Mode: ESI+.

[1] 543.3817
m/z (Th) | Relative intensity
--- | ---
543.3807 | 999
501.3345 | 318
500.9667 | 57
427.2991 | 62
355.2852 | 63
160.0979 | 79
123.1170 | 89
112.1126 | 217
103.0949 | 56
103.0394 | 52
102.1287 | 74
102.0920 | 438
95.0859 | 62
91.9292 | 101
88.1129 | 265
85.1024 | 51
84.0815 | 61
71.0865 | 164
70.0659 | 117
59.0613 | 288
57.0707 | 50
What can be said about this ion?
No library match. Tentative formulas, best first: C32H51N2O5+, score 0.10. Mass differences fit C3H6 to 501.3345. Fragments with one fitting formula: 112.1126 C7H14N+, 103.0394 C4H7O3+, 102.1287 C6H16N+, 95.0859 C7H11+, 88.1129 C5H14N+, 85.1024 C6H13+, 84.0815 C5H10N+, 71.0865 C5H11+, 70.0659 C4H8N+, 59.0613 C2H7N2+, 57.0707 C4H9+. Eluted at 1.8 min.

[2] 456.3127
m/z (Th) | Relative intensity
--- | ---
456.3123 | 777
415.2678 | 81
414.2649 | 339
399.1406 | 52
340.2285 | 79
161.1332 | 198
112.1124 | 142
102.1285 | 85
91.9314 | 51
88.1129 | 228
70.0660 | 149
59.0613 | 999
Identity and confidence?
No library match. No confident formula. Fragments with one fitting formula: 161.1332 C12H17+, 112.1124 C7H14N+, 102.1285 C6H16N+, 88.1129 C5H14N+, 70.0660 C4H8N+, 59.0613 C2H7N2+. Eluted at 1.8 min.

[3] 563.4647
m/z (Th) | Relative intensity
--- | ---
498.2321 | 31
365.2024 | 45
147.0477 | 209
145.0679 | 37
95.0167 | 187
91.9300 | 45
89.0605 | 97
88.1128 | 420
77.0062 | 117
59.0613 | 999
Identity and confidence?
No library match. No confident formula. Fragments with one fitting formula: 89.0605 C4H9O2+, 88.1128 C5H14N+, 59.0613 C2H7N2+. Eluted at 3.7 min.

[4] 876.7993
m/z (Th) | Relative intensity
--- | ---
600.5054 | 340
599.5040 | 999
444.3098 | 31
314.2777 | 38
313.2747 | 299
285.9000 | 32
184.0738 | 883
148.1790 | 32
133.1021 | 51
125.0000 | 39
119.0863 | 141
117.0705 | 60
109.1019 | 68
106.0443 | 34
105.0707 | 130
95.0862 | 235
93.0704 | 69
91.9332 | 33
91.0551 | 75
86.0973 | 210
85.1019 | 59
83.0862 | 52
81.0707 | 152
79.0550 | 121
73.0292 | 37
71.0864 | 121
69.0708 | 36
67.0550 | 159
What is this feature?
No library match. No confident formula. Fragments with one fitting formula: 133.1021 C10H13+, 119.0863 C9H11+, 117.0705 C9H9+, 109.1019 C8H13+, 105.0707 C8H9+, 95.0862 C7H11+, 93.0704 C7H9+, 91.0551 C7H7+, 86.0973 C5H12N+, 85.1019 C6H13+, 83.0862 C6H11+, 81.0707 C6H9+, 79.0550 C6H7+, 71.0864 C5H11+, 67.0550 C5H7+. Eluted at 10.1 min.

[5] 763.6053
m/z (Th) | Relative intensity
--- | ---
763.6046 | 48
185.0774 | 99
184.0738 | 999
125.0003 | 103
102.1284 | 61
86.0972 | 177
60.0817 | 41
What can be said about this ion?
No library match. No confident formula. Fragments with one fitting formula: 102.1284 C6H16N+, 86.0972 C5H12N+. Eluted at 13.5 min.

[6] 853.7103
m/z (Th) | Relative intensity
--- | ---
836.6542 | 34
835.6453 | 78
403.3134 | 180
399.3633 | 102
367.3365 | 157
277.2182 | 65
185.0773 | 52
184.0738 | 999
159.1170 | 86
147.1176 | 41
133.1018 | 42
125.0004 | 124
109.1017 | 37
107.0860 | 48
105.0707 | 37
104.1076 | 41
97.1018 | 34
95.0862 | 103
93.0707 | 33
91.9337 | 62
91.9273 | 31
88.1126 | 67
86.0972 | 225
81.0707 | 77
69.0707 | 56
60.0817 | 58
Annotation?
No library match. No confident formula. Fragments with one fitting formula: 95.0862 C7H11+, 88.1126 C5H14N+, 86.0972 C5H12N+, 81.0707 C6H9+, 69.0707 C5H9+, 60.0817 C3H10N+. Eluted at 15.2 min.

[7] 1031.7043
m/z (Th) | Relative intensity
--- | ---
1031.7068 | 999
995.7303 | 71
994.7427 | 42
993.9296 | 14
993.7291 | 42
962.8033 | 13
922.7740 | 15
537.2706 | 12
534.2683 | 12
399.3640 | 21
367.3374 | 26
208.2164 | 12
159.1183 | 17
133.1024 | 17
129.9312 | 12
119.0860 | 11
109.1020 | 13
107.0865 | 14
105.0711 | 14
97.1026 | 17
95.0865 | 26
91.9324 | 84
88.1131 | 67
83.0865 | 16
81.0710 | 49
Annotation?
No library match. No confident formula. Mass differences fit HCl to 995.7303. Fragments with one fitting formula: 159.1183 C12H15+, 133.1024 C10H13+, 119.0860 C9H11+, 109.1020 C8H13+, 107.0865 C8H11+, 105.0711 C8H9+, 97.1026 C7H13+, 95.0865 C7H11+, 88.1131 C5H14N+, 83.0865 C6H11+, 81.0710 C6H9+. Eluted at 15.6 min.

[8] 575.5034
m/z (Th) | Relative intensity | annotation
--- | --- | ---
575.5049 | 999 | C37H67O4+ (precursor)
263.2370 | 35 | C18H31O+
163.1488 | 21 | C12H19+
149.1331 | 25 | C11H17+
137.1332 | 26 | C10H17+
135.1174 | 48 | C10H15+
133.1019 | 27 | C10H13+
123.1174 | 71 | C9H15+
121.1019 | 79 | C9H13+
111.1175 | 18 | C8H15+
109.1019 | 168 | C8H13+
107.0863 | 63 | C8H11+
97.1019 | 80 | C7H13+
96.0899 | 19 | 
95.0863 | 377 | C7H11+
93.0706 | 83 | C7H9+
91.9335 | 18 | 
91.0550 | 30 | C7H7+
85.1020 | 95 | C6H13+
83.0864 | 147 | C6H11+
81.0707 | 404 | C6H9+
79.0551 | 75 | C6H7+
71.0865 | 139 | C5H11+
69.0708 | 181 | C5H9+
67.0552 | 283 | C5H7+
63.9458 | 42 | 
57.0709 | 140 | C4H9+
55.0552 | 65 | C4H7+
What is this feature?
Tentative composition C37H67O4+. This spectrum alone may not be enough to confirm it. Confidence 0.61. Eluted at 16.5 min.

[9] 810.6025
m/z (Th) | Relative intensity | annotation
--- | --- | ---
810.6002 | 58 | C46H85NO8P+ (precursor)
563.6008 | 37 | 
375.8872 | 39 | 
299.8077 | 37 | 
248.7384 | 34 | 
184.0737 | 999 | 
146.9834 | 36 | 
125.0004 | 54 | C2H6O4P+
119.9385 | 34 | 
115.0557 | 43 | C9H7+
91.9341 | 90 | 
91.9281 | 127 | 
86.0972 | 222 | C5H12N+
80.9872 | 38 | 
80.8814 | 32 | 
59.0612 | 58 | 
What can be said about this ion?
Ion C46H85NO8P+, likely [M+H]+ of C46H84NO8P; structure open. Class: Glycerophospholipids. This scan alone may not settle the call. Confidence 0.91. Eluted at 18.6 min.

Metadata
Source: Homo sapiens
Mass spectrometer: Q-Exactive
Preparation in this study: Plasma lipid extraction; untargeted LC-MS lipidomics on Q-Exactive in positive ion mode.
Material: plasma
Method: positive mode LC-MS, Q-Exactive
Clinical group: early-stage lung cancer
Dataset: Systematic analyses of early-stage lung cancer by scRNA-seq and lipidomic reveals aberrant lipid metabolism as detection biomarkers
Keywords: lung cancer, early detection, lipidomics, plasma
